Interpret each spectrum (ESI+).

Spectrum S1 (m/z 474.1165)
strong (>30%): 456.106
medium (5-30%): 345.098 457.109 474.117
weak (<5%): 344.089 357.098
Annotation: Neutral losses: H2O to 456.106. Candidate ion formulas, none certain: C26H20NO8+, score 0.87. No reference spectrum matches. RT = 5.8 min

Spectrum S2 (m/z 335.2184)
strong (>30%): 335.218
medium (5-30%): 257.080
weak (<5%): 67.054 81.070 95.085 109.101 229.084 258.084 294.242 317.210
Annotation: Ion formula C18H32NaO4+; adduct and structure open. This scan alone may not settle the call. RT = 5.8 min

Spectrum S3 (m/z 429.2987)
strong (>30%): 85.065 [C5H9O+] 113.059 [C6H9O2+] 214.107 269.189 [C19H25O+] 393.278 [C27H37O2+ loss of 2 H2O] 411.288 [C27H39O3+ loss of H2O] 412.285 429.298 [precursor]
medium (5-30%): 267.173 [C19H23O+] 353.246 [C24H33O2+ loss of C3H8O2]
Annotation: Ion C27H41O4+, likely [M+H]+ of C27H40O4; structure open. Class: Steroids and steroid derivatives. (p = 0.79). RT = 5.8 min

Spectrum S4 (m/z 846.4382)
strong (>30%): 119.085 [C9H11+] 135.080 [C9H11O+]
medium (5-30%): 281.138 [C15H21O5+] 415.210 [C24H31O6+]
weak (<5%): 69.033 107.085 120.089 129.054 147.065 209.128
Annotation: [2M+NH4]+ of C24H30O6; a weak lead is Dimethyldibenzylidene sorbitol, Cc1ccc(C2OC3COC(c4ccc(C)c(C)c4)OC3C(C(O)CO)O2)cc1C or something close to it. This ion alone may not settle the call. (p = 0.69). RT = 5.8 min

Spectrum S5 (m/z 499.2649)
strong (>30%): 499.264 [precursor]
medium (5-30%): 247.059 [C13H11O5+]
weak (<5%): 137.060 [C8H9O2+] 141.018 [C6H5O4+] 151.039 [C8H7O3+] 205.049 [C11H9O4+] 235.168 [C15H23O2+] 248.062 253.179 [C15H25O3+] 481.088
Annotation: Best ion formula, uncertain: C27H40NaO7+. This scan alone may not settle the call. (p = 0.72). RT = 5.7 min

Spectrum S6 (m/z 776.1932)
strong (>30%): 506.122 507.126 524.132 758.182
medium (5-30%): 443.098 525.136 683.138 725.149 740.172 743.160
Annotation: Neutral losses: H2O to 758.182, 2 H2O to 740.172. No confident formula. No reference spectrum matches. RT = 5.9 min

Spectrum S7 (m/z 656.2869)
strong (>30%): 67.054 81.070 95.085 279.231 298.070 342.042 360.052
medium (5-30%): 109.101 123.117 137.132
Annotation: Fragments with one fitting formula: 137.132 C10H17+, 123.117 C9H15+, 109.101 C8H13+, 95.085 C7H11+, 81.070 C6H9+, 67.054 C5H7+. Candidate ion formulas, none certain: C29H47NNaO14+, score 0.21; C31H46NO14+, score 0.09. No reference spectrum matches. RT = 5.9 min

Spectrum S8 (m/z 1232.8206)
strong (>30%): 453.305 481.300 608.399
medium (5-30%): 114.055 [C5H8NO2+] 157.097 [C7H13N2O2+] 194.117 [C11H16NO2+] 213.159 [C11H21N2O2+] 368.253 [C19H34N3O4+] 482.303 609.402
Annotation: Ion C62H110N11O14+, likely [2M+NH4]+ of C31H53N5O7; structure open. Class: Peptidomimetics. This ion alone may not settle the call. (p = 0.92). RT = 5.8 min

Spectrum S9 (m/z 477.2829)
strong (>30%): 135.080 [C9H11O+] 209.117 [C12H17O3+]
medium (5-30%): 81.070 [C6H9+] 95.085 [C7H11+] 127.075 [C7H11O2+] 135.116 [C10H15+] 173.096 [C12H13O+] 187.148 [C14H19+] 195.101 [C11H15O3+] 399.252 [C25H35O4+ loss of C2H6O3]
Annotation: Ion C27H41O7+, likely [M+H]+ of C27H40O7; structure open. (p = 0.87). RT = 5.7 min

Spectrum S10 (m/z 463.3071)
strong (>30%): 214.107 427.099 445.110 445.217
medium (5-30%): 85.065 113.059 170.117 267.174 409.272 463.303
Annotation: Fragments with one fitting formula: 170.117 C9H16NO2+, 113.059 C6H9O2+, 85.065 C5H9O+. No confident formula. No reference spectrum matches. RT = 5.7 min

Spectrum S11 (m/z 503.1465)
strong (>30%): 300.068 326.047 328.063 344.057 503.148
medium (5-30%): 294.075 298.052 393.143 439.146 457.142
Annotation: Neutral losses: CH2O2 to 457.142, C8H13NO5 to 300.068. No confident formula. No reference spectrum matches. RT = 5.8 min

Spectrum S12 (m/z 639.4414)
strong (>30%): 114.055 [C5H8NO2+] 194.117 [C11H16NO2+] 257.149 [C12H21N2O4+] 326.206 [C16H28N3O4+] 439.290 [C22H39N4O5+] 467.285 [C23H39N4O6+] 594.384 [C30H52N5O7+ loss of C2H7N]
medium (5-30%): 58.065 [C3H8N+] 100.112 [C6H14N+] 143.081 [C6H11N2O2+]
Annotation: [M+NH4]+ of C32H55N5O7; a weak lead is Homodestcardin, CCC(C)C1NC(=O)C2C(C)CCN2C(=O)C(CC(C)C)OC(=O)CCNC(=O)C(C)N(C)C(=O)C(C(C)CC)N(C)C1=O or something close to it. (p = 0.50). RT = 5.7 min

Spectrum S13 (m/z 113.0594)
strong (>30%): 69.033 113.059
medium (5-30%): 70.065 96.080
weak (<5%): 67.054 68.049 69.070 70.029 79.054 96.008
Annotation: Fragments with one fitting formula: 79.054 C6H7+, 70.029 C3H4NO+, 69.033 C4H5O+. No confident formula. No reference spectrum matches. RT = 5.8 min

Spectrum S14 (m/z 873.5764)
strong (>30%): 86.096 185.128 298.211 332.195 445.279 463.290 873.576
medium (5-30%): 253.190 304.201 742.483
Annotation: Fragments with one fitting formula: 86.096 C5H12N+. No confident formula. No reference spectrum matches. RT = 5.9 min

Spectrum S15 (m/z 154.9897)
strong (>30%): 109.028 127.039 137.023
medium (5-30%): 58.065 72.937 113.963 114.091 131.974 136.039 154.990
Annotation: Probably not a sample metabolite as such: iron adduct ion, FeC4H7N2O+. This scan alone may not settle the call. (p = 0.91). RT = 5.7 min

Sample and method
Source: Alternaria
Instrument: Q Exactive
Sample: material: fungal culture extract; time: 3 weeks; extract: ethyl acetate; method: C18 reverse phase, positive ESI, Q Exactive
Project: Chemical and Genetic Fungal Diversity
Accession: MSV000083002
